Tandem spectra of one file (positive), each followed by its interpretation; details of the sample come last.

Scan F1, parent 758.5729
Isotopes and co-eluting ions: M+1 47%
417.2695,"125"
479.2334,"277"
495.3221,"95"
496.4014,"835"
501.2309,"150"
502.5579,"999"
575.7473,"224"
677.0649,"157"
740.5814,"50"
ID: Tentative composition C42H81NO8P+. A better scan would help confirm this. Eluted at 2331 s. Energy setting: 35.

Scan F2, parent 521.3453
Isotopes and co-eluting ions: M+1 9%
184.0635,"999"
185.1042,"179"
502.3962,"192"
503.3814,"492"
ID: Tentatively the lipid LPC 18:2 (C26H50NO7P, [M+H]+). The selected precursor is its M+1 isotope peak. Eluted at 2331 s. Energy setting: 35.

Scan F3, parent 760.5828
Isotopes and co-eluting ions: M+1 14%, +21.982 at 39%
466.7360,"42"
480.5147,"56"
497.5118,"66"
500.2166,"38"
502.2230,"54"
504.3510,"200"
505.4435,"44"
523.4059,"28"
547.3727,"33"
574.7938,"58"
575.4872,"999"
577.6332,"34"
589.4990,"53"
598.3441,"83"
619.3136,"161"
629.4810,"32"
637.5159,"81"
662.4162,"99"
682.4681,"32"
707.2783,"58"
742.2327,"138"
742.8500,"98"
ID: Tentative composition C42H83NO8P+. Eluted at 2331 s. Energy setting: 35.

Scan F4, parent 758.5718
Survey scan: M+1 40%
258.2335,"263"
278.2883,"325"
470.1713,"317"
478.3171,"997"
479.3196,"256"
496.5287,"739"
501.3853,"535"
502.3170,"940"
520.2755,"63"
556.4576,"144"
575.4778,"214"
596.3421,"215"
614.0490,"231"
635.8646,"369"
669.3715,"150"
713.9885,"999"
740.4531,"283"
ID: Tentative composition C42H81NO8P+. A better scan would help confirm this. Some main peaks are unassigned, so the spectrum may be mixed. Eluted at 2332 s. Energy setting: 35.

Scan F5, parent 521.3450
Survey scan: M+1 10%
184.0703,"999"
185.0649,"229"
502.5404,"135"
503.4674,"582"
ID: Tentative composition C26H51NO7P+. The selected precursor is its M+1 isotope peak. Eluted at 2332 s. Energy setting: 35.

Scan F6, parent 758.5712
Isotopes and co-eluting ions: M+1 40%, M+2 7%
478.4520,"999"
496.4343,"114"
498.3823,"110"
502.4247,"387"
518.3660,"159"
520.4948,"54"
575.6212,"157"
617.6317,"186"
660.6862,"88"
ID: Tentative composition C42H81NO8P+. Eluted at 2334 s. Energy setting: 35.
Annotated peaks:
  496.4343 C30H58NO4+
  502.4247 C32H56NO3+

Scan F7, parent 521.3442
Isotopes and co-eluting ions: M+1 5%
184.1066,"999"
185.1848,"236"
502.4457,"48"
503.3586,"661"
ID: Tentative composition C26H51NO7P+. The selected precursor is its M+1 isotope peak. Eluted at 2334 s. Energy setting: 35.

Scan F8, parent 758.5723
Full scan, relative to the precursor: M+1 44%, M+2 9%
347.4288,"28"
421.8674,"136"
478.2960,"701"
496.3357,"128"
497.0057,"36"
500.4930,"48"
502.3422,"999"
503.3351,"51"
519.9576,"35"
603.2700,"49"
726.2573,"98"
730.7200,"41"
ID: Tentative composition C42H81NO8P+. A better scan would help confirm this. Eluted at 2335 s. Energy setting: 35.
Annotated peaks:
  478.2960 C23H45NO7P+
  496.3357 C24H51NO7P+

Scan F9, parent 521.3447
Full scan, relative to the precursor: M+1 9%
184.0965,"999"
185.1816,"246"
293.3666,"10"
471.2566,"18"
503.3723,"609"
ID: Likely formula C26H50NO7P ([M+H]+, ion C26H51NO7P+). Likely class: Glycerophospholipids. The selected precursor is its M+1 isotope peak. Eluted at 2336 s. Energy setting: 35.

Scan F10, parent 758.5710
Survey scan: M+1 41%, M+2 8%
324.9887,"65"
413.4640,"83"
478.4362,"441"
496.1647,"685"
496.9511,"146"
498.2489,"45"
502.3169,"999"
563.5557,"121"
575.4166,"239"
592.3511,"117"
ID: Tentative composition C42H81NO8P+. A better scan would help confirm this. Some main peaks are unassigned, so the spectrum may be mixed. Eluted at 2337 s. Energy setting: 35.

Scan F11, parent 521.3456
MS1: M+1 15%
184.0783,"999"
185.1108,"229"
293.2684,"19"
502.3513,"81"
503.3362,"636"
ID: Tentative composition C26H51NO7P+. The selected precursor is its M+1 isotope peak. Eluted at 2338 s. Energy setting: 35.

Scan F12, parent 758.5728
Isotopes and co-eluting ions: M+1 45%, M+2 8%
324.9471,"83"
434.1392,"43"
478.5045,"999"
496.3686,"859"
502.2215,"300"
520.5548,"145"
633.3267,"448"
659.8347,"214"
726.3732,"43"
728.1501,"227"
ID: Tentative composition C42H81NO8P+. A better scan would help confirm this. Eluted at 2339 s. Energy setting: 35.

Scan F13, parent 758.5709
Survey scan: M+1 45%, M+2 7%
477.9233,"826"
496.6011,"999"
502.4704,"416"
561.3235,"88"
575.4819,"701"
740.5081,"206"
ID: Tentative composition C42H81NO8P+. A better scan would help confirm this. Eluted at 2341 s. Energy setting: 35.

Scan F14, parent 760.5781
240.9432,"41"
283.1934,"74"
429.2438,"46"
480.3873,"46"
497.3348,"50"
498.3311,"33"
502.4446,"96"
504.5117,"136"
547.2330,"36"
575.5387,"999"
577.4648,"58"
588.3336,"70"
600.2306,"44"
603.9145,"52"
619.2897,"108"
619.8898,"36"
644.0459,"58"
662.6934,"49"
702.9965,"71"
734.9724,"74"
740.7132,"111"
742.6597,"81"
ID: Tentative composition C42H81NO8P+. The selected precursor is its M+2 isotope peak. Eluted at 2342 s. Energy setting: 35.

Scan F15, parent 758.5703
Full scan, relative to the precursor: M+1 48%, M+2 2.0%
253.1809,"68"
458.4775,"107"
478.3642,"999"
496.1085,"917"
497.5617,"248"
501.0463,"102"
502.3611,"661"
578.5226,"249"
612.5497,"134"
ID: Tentative composition C42H81NO8P+. A better scan would help confirm this. Eluted at 2342 s. Energy setting: 35.
Annotated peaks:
  253.1809 C15H25O3+
  478.3642 C25H53NO5P+
  502.3611 C27H53NO5P+
  578.5226 C33H73NO4P+ (loss of C9H8O4)
  612.5497 C37H75NO3P+ (loss of C5H6O5)

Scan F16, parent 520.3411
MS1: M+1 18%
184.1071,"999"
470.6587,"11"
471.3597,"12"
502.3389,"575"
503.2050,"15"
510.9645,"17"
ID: Tentative composition C26H51NO7P+. A better scan would help confirm this. Some main peaks are unassigned, so the spectrum may be mixed. Eluted at 2344 s. Energy setting: 35.

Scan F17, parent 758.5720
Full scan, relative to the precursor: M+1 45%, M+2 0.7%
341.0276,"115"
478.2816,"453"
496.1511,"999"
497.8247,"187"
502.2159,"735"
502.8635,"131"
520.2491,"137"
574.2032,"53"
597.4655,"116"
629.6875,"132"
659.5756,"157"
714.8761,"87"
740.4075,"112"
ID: Tentative composition C42H81NO8P+. A better scan would help confirm this. Some main peaks are unassigned, so the spectrum may be mixed. Eluted at 2346 s. Energy setting: 35.

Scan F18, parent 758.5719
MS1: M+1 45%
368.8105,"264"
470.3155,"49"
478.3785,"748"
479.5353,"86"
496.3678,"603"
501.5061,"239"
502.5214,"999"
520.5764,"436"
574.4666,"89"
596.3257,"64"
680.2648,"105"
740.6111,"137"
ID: Tentative composition C42H81NO8P+. A better scan would help confirm this. Eluted at 2348 s. Energy setting: 35.

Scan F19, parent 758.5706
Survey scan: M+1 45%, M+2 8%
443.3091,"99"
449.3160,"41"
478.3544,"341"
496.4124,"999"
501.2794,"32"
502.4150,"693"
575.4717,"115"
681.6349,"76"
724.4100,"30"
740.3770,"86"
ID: Tentative composition C42H81NO8P+. A better scan would help confirm this. Eluted at 2350 s. Energy setting: 35.
Annotated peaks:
  443.3091 C21H48O7P+
  478.3544 C28H48NO5+
  496.4124 C26H59NO5P+
  575.4717 C36H63O5+ (loss of C6H18NO3P)

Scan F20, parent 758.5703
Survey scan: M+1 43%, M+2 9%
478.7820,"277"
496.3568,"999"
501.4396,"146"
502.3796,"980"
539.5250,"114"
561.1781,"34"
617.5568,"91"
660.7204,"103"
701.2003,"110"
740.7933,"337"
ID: Tentative composition C42H81NO8P+. Eluted at 2354 s. Energy setting: 35.
Annotated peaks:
  496.3568 C28H51NO4P+

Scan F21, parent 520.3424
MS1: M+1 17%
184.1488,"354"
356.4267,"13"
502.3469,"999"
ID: Tentative composition C26H51NO7P+. A better scan would help confirm this. Some main peaks are unassigned, so the spectrum may be mixed. Eluted at 2368 s. Energy setting: 35.

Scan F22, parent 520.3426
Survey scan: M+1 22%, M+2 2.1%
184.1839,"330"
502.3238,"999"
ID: Tentative composition C26H51NO7P+. A better scan would help confirm this. Some main peaks are unassigned, so the spectrum may be mixed. Eluted at 2371 s. Energy setting: 35.

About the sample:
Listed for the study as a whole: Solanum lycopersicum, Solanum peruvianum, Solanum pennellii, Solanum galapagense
Mass spectrometer: LTQ-FT (Thermo Fisher Scientific)
Sample: cultivar: LA1589; organism: Solanum pimpinellifolium; tissue: fruit
Project: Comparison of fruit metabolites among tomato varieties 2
